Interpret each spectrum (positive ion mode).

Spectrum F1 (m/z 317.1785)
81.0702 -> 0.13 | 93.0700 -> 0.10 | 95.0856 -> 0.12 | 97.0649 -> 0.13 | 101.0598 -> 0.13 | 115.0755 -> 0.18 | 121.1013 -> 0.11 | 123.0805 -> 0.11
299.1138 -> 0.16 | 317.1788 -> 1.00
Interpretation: Fragments with one fitting formula: 115.0755 C6H11O2+, 101.0598 C5H9O2+, 97.0649 C6H9O+, 95.0856 C7H11+, 93.0700 C7H9+, 81.0702 C6H9+. tR 275 s.

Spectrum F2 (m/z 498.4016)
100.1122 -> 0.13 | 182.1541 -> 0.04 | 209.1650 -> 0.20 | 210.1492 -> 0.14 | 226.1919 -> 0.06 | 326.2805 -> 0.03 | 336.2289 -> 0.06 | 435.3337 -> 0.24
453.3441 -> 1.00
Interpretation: Best ion formula, uncertain: C25H56NO8+. This spectrum alone may not be enough to confirm it. tR 271 s.

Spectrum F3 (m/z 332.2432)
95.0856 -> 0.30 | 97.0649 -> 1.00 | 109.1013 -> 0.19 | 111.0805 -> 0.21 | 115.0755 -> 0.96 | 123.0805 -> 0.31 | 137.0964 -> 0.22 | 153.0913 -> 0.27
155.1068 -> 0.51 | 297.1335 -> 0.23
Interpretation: C17H34NO5+; most likely C17H30O5 as [M+NH4]+. No structure assigned. Confidence 0.83. tR 265 s.
Peaks:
95.0856 = C7H11+
97.0649 = C6H9O+
109.1013 = C8H13+
111.0805 = C7H11O+
115.0755 = C6H11O2+
153.0913 = C9H13O2+
155.1068 = C9H15O2+

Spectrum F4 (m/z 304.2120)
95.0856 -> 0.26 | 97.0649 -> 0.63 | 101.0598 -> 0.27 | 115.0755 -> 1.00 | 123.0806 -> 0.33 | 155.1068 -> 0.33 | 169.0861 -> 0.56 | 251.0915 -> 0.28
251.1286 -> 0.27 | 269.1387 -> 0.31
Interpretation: Best ion formula, uncertain: C15H30NO5+. Confidence 0.82. tR 266 s.
Peaks:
95.0856 = C7H11+
97.0649 = C6H9O+
101.0598 = C5H9O2+
115.0755 = C6H11O2+
155.1068 = C9H15O2+

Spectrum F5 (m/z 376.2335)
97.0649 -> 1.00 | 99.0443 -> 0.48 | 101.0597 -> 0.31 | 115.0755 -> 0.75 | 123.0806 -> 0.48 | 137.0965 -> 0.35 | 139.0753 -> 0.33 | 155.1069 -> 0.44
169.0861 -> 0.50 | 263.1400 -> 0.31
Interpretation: Best ion formula, uncertain: C18H34NO7+. Confidence 0.61. tR 259 s.
Peaks:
97.0649 = C6H9O+
99.0443 = C5H7O2+
101.0597 = C5H9O2+
115.0755 = C6H11O2+
139.0753 = C8H11O2+
155.1069 = C9H15O2+
169.0861 = C9H13O3+

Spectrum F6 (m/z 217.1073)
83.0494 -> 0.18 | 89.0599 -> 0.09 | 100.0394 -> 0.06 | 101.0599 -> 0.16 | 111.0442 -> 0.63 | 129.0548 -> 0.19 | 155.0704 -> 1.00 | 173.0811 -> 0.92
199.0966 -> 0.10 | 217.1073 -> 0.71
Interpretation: Tentatively Lactone G (AA-DEG), O=C1CCCCC(=O)OCCOCCO1 (C10H16O5, [M+H]+). Confidence 0.62. tR 272 s.
Peaks:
83.0494 = C5H7O+
89.0599 = C4H9O2+
101.0599 = C5H9O2+
111.0442 = C6H7O2+
129.0548 = C6H9O3+ loss of C4H8O2
155.0704 = C8H11O3+ loss of C2H6O2
173.0811 = C8H13O4+ loss of C2H4O
199.0966 = C10H15O4+ loss of H2O
217.1073 = precursor
Possible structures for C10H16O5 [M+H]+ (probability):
Lactone G (AA-DEG), O=C1CCCCC(=O)OCCOCCO1 0.62
other 0.38

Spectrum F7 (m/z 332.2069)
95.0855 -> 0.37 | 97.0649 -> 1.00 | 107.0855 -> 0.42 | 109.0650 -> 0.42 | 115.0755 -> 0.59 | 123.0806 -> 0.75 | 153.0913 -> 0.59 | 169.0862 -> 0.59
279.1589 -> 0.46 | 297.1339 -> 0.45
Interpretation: Best ion formula, uncertain: C16H30NO6+. Confidence 0.65. tR 275 s.
Peaks:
95.0855 = C7H11+
97.0649 = C6H9O+
107.0855 = C8H11+
109.0650 = C7H9O+
115.0755 = C6H11O2+
153.0913 = C9H13O2+
169.0862 = C9H13O3+
279.1589 = C16H23O4+ loss of 2 H2O + NH3

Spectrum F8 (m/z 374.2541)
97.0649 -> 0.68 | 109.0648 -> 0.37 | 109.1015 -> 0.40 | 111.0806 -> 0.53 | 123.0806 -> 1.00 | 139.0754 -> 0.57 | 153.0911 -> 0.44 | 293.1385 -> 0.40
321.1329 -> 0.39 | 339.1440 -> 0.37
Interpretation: C19H36NO6+; most likely C19H32O6 as [M+NH4]+. No structure assigned. Confidence 0.90. tR 275 s.
Peaks:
97.0649 = C6H9O+
109.0648 = C7H9O+
109.1015 = C8H13+
111.0806 = C7H11O+
139.0754 = C8H11O2+
153.0911 = C9H13O2+

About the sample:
Species: Pseudo-nitzschia cuspidata
Instrument: Q Exactive
Sample metadata: method: Q Exactive; treatment: jasmonic acid
Project: 220420 PcuspJA EnvMetabOrbi
